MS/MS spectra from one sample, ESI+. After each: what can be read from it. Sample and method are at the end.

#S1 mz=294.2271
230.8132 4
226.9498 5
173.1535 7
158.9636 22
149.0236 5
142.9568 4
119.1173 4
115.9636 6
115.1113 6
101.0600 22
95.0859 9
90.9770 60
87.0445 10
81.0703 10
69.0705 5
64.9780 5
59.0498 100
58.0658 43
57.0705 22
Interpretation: Best ion formula, uncertain: C14H32NO5+. RT = 4.9 min.
Annotated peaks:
57.0705: C4H9+
59.0498: C3H7O+
69.0705: C5H9+
81.0703: C6H9+
87.0445: C4H7O2+
95.0859: C7H11+ loss of C7H21NO5
101.0600: C5H9O2+ loss of C9H23NO3
115.1113: C7H15O+ loss of C7H17NO4
173.1535: C10H21O2+ loss of C4H11NO3

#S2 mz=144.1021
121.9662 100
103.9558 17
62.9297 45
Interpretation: Best ion formula, uncertain: C7H14NO2+. Much of the strong signal is not assigned to this ion. RT = 4.8 min

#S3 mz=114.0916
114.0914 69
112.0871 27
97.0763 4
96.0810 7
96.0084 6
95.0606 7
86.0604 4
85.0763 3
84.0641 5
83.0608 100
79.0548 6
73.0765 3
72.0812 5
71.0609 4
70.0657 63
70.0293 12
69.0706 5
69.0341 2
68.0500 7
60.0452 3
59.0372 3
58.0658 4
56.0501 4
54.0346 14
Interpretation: Likely formula C6H11NO ([M+H]+, ion C6H12NO+). RT = 4.8 min

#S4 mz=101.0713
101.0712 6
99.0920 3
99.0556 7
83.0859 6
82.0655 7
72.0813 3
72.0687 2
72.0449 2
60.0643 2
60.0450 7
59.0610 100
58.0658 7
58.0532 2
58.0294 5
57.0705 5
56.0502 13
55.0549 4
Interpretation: Likely formula C4H8N2O ([M+H]+, ion C4H9N2O+). RT = 4.8 min.
Annotated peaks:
56.0502: C3H6N+ loss of CH3NO
58.0294: C2H4NO+ loss of C2H5N
58.0658: C3H8N+ loss of HNCO
59.0610: C2H7N2+ loss of C2H2O
60.0450: C2H6NO+ loss of C2H3N
101.0712: C4H9N2O+ precursor

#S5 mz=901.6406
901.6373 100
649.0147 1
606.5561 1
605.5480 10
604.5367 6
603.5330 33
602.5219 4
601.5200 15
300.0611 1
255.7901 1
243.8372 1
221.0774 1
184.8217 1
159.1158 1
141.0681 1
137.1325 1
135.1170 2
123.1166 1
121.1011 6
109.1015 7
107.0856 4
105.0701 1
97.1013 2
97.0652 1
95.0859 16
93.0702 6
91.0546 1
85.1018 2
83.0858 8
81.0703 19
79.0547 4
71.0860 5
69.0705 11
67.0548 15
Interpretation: Fragments with one fitting formula: 135.1170 C10H15+, 121.1011 C9H13+, 109.1015 C8H13+, 107.0856 C8H11+, 95.0859 C7H11+, 93.0702 C7H9+, 83.0858 C6H11+, 81.0703 C6H9+, 79.0547 C6H7+, 71.0860 C5H11+, 69.0705 C5H9+, 67.0548 C5H7+. RT = 5.0 min

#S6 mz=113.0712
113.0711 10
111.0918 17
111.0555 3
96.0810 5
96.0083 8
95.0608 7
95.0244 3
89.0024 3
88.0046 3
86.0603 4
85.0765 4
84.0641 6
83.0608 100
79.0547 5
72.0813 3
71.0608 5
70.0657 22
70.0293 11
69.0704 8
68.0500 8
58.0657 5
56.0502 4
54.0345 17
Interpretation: Likely formula C5H8N2O ([M+H]+, ion C5H9N2O+). RT = 4.9 min.
Annotated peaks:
54.0345: C3H4N+ loss of C2H5NO
56.0502: C3H6N+ loss of C2H3NO
58.0657: C3H8N+ loss of C2HNO
68.0500: C4H6N+ loss of CH3NO
70.0293: C3H4NO+ loss of C2H5N
70.0657: C4H8N+ loss of HNCO
71.0608: C3H7N2+ loss of C2H2O
83.0608: C4H7N2+ loss of CH2O
85.0765: C4H9N2+ loss of CO
86.0603: C4H8NO+ loss of HCN
95.0608: C5H7N2+ loss of H2O
113.0711: C5H9N2O+ precursor

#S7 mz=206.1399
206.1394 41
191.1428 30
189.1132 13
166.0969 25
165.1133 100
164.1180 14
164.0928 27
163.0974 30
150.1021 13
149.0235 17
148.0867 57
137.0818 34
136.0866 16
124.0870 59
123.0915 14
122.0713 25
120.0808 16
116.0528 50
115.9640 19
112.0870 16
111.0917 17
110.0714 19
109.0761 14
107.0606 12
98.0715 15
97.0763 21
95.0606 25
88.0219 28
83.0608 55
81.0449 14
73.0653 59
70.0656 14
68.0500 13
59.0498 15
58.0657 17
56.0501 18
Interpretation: Composition C10H16N5+; not identified further. A better scan would help confirm this. RT = 4.8 min.
Annotated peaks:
56.0501: C3H6N+ loss of C7H10N4
58.0657: C3H8N+ loss of C7H8N4
68.0500: C4H6N+ loss of C6H10N4
70.0656: C4H8N+ loss of C6H8N4
81.0449: C4H5N2+ loss of C6H11N3
83.0608: C4H7N2+ loss of C6H9N3
95.0606: C5H7N2+ loss of C5H9N3
97.0763: C5H9N2+ loss of C5H7N3
98.0715: C4H8N3+ loss of C6H8N2
107.0606: C6H7N2+ loss of C4H9N3
109.0761: C6H9N2+ loss of C4H7N3
110.0714: C5H8N3+ loss of C5H8N2
111.0917: C6H11N2+ loss of C4H5N3
112.0870: C5H10N3+ loss of C5H6N2
120.0808: C8H10N+ loss of C2H6N4
122.0713: C6H8N3+ loss of C4H8N2
123.0915: C7H11N2+ loss of C3H5N3
124.0870: C6H10N3+ loss of C4H6N2
136.0866: C7H10N3+ loss of C3H6N2
137.0818: C6H9N4+ loss of C4H7N
148.0867: C8H10N3+ loss of C2H6N2
150.1021: C8H12N3+ loss of C2H4N2
163.0974: C8H11N4+ loss of C2H5N
164.0928: C7H10N5+ loss of C3H6
164.1180: C9H14N3+ loss of CH2N2
165.1133: C8H13N4+ loss of C2H3N
189.1132: C10H13N4+ loss of NH3
206.1394: C10H16N5+ precursor

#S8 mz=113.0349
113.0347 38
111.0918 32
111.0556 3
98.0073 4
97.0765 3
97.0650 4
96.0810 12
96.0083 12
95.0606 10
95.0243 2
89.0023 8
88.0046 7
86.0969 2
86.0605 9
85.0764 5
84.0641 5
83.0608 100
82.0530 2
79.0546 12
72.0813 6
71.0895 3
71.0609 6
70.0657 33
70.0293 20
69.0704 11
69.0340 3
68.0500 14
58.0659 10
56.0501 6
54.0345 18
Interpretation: Likely formula C4H4N2O2 ([M+H]+, ion C4H5N2O2+). Much of the strong signal is not assigned to this ion. RT = 4.8 min

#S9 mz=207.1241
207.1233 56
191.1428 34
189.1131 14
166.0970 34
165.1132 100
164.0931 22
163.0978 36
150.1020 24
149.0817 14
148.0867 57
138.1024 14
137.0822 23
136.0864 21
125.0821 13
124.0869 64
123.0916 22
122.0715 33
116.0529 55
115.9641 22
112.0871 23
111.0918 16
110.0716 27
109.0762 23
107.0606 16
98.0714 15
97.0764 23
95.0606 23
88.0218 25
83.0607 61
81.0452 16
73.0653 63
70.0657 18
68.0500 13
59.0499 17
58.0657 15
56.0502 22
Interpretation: Best ion formula, uncertain: C10H15N4O+. RT = 4.8 min.
Annotated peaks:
56.0502: C3H6N+ loss of C7H9N3O
58.0657: C3H8N+ loss of C7H7N3O
59.0499: C3H7O+ loss of C7H8N4
68.0500: C4H6N+ loss of C6H9N3O
70.0657: C4H8N+ loss of C6H7N3O
73.0653: C4H9O+ loss of C6H6N4
81.0452: C4H5N2+ loss of C6H10N2O
83.0607: C4H7N2+ loss of C6H8N2O
95.0606: C5H7N2+ loss of C5H8N2O
97.0764: C5H9N2+ loss of C5H6N2O
98.0714: C4H8N3+ loss of C6H7NO
107.0606: C6H7N2+ loss of C4H8N2O
109.0762: C6H9N2+ loss of C4H6N2O
110.0716: C5H8N3+ loss of C5H7NO
111.0918: C6H11N2+ loss of C4H4N2O
112.0871: C5H10N3+ loss of C5H5NO
122.0715: C6H8N3+ loss of C4H7NO
123.0916: C7H11N2+ loss of C3H4N2O
124.0869: C6H10N3+ loss of C4H5NO
125.0821: C5H9N4+ loss of C5H6O
136.0864: C7H10N3+ loss of C3H5NO
137.0822: C6H9N4+ loss of C4H6O
138.1024: C7H12N3+ loss of C3H3NO
148.0867: C8H10N3+ loss of C2H5NO
149.0817: C7H9N4+ loss of C3H6O
150.1020: C8H12N3+ loss of C2H3NO
163.0978: C8H11N4+ loss of C2H4O
165.1132: C8H13N4+ loss of C2H2O
166.0970: C8H12N3O+ loss of C2H3N
189.1131: C10H13N4+ loss of H2O
207.1233: C10H15N4O+ precursor

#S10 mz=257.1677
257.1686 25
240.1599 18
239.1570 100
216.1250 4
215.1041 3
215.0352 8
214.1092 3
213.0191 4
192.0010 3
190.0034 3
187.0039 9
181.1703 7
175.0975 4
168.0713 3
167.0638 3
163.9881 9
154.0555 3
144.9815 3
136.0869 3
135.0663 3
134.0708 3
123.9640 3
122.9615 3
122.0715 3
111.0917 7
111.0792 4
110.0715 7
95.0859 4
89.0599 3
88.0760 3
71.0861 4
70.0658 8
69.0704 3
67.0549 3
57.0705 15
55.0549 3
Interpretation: Losses from the precursor: H2O to 239.1570. Tentative formulas, best first: C13H25N2OS+ (52% of fragment height). Top candidate: [M+H]+ of C13H24N2OS. Under C13H25N2OS+: assigned ions: 239.1570 C13H23N2S+, 181.1703 C11H21N2+, 111.0917 C6H11N2+, 95.0859 C7H11+, 70.0658 C4H8N+, 57.0705 C4H9+. RT = 4.8 min

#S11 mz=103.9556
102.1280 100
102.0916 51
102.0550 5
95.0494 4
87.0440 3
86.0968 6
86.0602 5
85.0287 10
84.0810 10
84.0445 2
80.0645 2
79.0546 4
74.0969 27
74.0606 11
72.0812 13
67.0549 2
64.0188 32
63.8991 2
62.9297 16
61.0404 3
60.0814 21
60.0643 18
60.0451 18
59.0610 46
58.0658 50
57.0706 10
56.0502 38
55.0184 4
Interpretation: Unknown. RT = 4.9 min

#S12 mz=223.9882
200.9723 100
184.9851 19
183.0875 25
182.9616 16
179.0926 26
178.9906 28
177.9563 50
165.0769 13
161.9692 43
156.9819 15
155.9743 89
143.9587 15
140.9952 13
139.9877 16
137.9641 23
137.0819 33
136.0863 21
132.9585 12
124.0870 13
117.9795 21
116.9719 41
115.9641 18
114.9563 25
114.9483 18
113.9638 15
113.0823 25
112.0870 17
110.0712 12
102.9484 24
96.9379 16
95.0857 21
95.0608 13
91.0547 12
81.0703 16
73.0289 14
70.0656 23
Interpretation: Fragments with one fitting formula: 73.0289 C3H5O2+. RT = 4.9 min

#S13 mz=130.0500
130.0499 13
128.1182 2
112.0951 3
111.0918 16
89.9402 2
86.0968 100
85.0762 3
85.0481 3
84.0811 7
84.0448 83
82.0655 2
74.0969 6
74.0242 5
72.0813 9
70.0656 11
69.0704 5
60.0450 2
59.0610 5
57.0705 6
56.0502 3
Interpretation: Composition C5H8NO3+; not identified further. RT = 4.8 min

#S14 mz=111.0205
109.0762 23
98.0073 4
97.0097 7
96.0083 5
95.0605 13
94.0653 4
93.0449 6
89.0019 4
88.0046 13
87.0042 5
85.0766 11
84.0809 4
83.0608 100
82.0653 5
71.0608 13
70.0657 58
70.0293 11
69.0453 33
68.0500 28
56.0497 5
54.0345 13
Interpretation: No confident match or formula. RT = 5.0 min

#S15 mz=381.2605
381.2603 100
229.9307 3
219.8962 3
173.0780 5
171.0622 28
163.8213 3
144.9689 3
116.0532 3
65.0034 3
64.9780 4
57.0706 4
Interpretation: Best ion formula, uncertain: C20H38NaO5+. Another ion of the same compound would help confirm this. RT = 4.8 min.
Annotated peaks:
57.0706: C4H9+
171.0622: C6H12NaO4+
173.0780: C6H14NaO4+
381.2603: C20H38NaO5+ precursor

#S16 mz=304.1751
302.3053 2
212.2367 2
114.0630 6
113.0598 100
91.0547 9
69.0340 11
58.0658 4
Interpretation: [M+NH4]+ of C14H22O6, probably C=C(C)C(=O)OCCOCCOCCOC(=O)C(=C)C. Class: Carboxylic acids and derivatives. RT = 4.9 min.
Structure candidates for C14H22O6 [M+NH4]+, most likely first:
C=C(C)C(=O)OCCOCCOCCOC(=O)C(=C)C: 75%
something else: 25%
Annotated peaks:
69.0340: C4H5O+ (*C(=O)C(=C)C)
91.0547: C7H7+
113.0598: C6H9O2+ (*CCOC(=O)C(=C)C)

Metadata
Acquired on: Q Exactive Plus
Study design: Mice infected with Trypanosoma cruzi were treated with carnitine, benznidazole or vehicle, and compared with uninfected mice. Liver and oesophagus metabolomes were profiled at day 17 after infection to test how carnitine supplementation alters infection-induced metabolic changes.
Sample: run type: pooled QC; method: C8 column, positive mode, Q Exactive Plus
Title: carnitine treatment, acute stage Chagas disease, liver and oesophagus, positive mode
